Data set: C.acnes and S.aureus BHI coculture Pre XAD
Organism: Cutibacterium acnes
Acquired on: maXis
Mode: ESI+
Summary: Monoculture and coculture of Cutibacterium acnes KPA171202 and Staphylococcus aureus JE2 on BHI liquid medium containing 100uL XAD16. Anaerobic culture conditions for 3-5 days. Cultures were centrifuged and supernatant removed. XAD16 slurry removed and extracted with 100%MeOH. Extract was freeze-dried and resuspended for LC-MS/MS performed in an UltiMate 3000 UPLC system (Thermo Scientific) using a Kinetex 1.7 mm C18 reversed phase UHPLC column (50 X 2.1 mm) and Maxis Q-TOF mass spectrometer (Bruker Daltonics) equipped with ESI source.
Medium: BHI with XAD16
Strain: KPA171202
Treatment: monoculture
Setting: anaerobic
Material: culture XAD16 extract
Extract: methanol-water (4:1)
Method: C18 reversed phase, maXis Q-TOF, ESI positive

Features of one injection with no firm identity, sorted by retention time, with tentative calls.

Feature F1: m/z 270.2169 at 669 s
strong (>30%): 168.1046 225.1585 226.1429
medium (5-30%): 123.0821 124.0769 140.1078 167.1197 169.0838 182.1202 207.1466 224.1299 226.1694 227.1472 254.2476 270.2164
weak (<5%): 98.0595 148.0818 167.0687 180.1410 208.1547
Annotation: Tentative composition C14H28N3O2+. This scan alone may not settle the call.

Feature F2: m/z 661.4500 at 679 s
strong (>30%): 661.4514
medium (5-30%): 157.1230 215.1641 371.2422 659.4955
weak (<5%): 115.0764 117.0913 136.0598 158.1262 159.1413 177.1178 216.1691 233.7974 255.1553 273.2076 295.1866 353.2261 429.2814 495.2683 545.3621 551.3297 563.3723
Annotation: Small ions: 157.1230 C9H17O2+, 117.0913 C6H13O2+.

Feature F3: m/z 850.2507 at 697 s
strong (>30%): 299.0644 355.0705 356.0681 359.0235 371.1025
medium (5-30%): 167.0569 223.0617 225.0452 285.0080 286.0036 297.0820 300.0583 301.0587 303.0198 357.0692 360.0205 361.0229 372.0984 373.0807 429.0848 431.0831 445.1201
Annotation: Likely siloxane background ion.

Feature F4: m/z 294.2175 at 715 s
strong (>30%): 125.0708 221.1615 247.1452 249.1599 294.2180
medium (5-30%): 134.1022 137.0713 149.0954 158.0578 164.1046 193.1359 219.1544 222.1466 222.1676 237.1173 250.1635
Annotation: Mass differences fit C2H7N to 249.1599. Small ions: 137.0713 C7H9N2O+.

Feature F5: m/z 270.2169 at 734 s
strong (>30%): 207.1488 [C12H19N2O+ (loss of C2H9NO)] 225.1595 [C12H21N2O2+ (loss of C2H7N)]
medium (5-30%): 98.0615 111.0866 126.0891 140.1085 141.0950 167.1193 168.1034 169.0879 224.1284 226.1435 230.1432 270.2198 [C14H28N3O2+ (precursor)]
weak (<5%): 213.1127 225.1309 227.1556 231.1232
Annotation: C14H28N3O2+; most likely C14H27N3O2 as [M+H]+. No structure assigned. This scan alone may not settle the call.

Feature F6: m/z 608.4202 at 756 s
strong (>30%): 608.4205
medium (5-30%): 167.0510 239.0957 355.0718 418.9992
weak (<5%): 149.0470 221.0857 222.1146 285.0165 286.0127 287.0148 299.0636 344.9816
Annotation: Likely siloxane background ion. This scan alone may not settle the call.

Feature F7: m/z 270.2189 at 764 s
strong (>30%): 168.1016 [C9H14NO2+] 225.1593 [C12H21N2O2+ (loss of C2H7N)] 226.1447
medium (5-30%): 98.0679 126.0936 140.1065 [C8H14NO+] 156.1005 167.0693 167.1193 169.0876 180.1396 207.1524 224.1270 230.1414 270.2200 [C14H28N3O2+ (precursor)]
weak (<5%): 226.1052 227.1485 254.2505
Annotation: Tentative composition C14H28N3O2+. This scan alone may not settle the call.

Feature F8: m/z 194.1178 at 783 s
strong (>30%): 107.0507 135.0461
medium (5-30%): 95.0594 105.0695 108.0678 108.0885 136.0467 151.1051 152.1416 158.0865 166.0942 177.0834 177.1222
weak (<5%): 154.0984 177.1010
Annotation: Composition C11H16NO2+; not identified further. This scan alone may not settle the call. Much of the strong signal is not assigned to this ion.

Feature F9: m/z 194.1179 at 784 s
strong (>30%): 107.0493 [C7H7O+ (loss of C4H9NO)] 135.0444 [C8H7O2+ (loss of C3H9N)]
medium (5-30%): 134.0707 136.0474 137.0711 148.0852 151.0977 194.1177 [C11H16NO2+ (precursor)]
weak (<5%): 95.0640 152.0812 192.1419
Annotation: Composition C11H16NO2+; not identified further. This scan alone may not settle the call.
Chance of each structure: (4-carboxyphenyl)methyl-trimethylazanium, C[N+](C)(C)Cc1ccc(C(=O)O)cc1 as [M]+ 13% | 2-phenyl-2-(trimethylazaniumyl)acetate, C[N+](C)(C)C(C(=O)[O-])c1ccccc1 as [M+H]+ 3% | C[N+](C)(C)CC(=O)c1ccc(O)cc1 as [M]+ (in silico) 3% | other 81%
